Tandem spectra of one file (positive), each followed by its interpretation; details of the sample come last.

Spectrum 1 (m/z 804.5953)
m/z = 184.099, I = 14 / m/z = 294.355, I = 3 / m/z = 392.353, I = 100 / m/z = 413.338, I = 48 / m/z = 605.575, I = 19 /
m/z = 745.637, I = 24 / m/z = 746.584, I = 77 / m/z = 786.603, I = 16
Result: Best ion formula, uncertain: C47H83NO7P+. A better scan would help confirm this. RT = 22.5 min

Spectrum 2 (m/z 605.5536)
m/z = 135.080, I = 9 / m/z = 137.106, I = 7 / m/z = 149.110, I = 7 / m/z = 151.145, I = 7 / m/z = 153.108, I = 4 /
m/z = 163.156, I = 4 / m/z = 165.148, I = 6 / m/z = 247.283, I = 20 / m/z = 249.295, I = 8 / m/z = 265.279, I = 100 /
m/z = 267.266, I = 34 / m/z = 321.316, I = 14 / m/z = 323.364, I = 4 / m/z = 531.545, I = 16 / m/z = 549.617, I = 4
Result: Best ion formula, uncertain: C39H73O4+. Much of the strong signal is not assigned to this ion. RT = 22.5 min

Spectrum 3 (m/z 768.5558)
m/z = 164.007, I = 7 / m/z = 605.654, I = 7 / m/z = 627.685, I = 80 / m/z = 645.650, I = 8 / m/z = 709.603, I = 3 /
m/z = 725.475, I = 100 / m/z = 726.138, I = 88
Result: Best ion formula, uncertain: C41H80NNaO8P+. Much of the strong signal is not assigned to this ion. RT = 22.5 min

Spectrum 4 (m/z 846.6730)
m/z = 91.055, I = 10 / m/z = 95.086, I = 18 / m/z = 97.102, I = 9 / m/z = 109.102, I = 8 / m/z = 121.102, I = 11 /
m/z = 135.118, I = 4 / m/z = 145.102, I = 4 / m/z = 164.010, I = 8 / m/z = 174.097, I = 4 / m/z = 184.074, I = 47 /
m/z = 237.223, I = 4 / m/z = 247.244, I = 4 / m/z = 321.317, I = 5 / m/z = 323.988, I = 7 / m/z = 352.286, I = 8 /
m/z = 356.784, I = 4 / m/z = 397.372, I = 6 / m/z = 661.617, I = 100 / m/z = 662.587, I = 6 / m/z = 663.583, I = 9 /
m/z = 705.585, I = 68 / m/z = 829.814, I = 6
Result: By mass alone: 121.102 C9H13+, 109.102 C8H13+, 97.102 C7H13+, 95.086 C7H11+, 91.055 C7H7+. RT = 22.4 min

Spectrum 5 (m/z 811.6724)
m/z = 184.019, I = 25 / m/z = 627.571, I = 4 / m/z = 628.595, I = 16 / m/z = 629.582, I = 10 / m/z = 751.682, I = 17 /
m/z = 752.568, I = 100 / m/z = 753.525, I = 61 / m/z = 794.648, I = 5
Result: Best ion formula, uncertain: C47H92N2O6P+. A better scan would help confirm this. Much of the strong signal is not assigned to this ion. RT = 22.4 min

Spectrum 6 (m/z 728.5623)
m/z = 266.266, I = 3 / m/z = 337.272, I = 18 / m/z = 339.308, I = 7, annotation = C25H39+ / m/z = 364.254, I = 100 / m/z = 365.300, I = 39 /
m/z = 390.261, I = 25 / m/z = 392.331, I = 65, annotation = C21H47NO3P+ / m/z = 587.588, I = 4 / m/z = 710.542, I = 27
Result: Best ion formula, uncertain: C41H79NO7P+. Likely class: Glycerophospholipids. RT = 22.4 min

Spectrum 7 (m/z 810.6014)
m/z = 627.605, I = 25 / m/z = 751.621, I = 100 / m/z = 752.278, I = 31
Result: Best ion formula, uncertain: C44H86NNaO8P+. A better scan would help confirm this. Much of the strong signal is not assigned to this ion. RT = 22.4 min

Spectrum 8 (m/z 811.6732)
m/z = 184.076, I = 53, annotation = C12H10NO+ / m/z = 627.607, I = 15 / m/z = 628.621, I = 15 / m/z = 750.966, I = 10 / m/z = 751.606, I = 100, annotation = C45H84O6P+ (C2H8N2 lost) /
m/z = 752.573, I = 88 / m/z = 793.668, I = 10
Result: A weak lead: SM 42:3;O2, C47H91N2O6P, [M+H]+. A better scan would help confirm this. RT = 22.5 min

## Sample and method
Species: Homo sapiens
Acquired on: LTQ Orbitrap Velos
Treatment: viral protein orf7a plasmid
Time: 48 h
Strain: HEK293T
Material: cells
Dataset: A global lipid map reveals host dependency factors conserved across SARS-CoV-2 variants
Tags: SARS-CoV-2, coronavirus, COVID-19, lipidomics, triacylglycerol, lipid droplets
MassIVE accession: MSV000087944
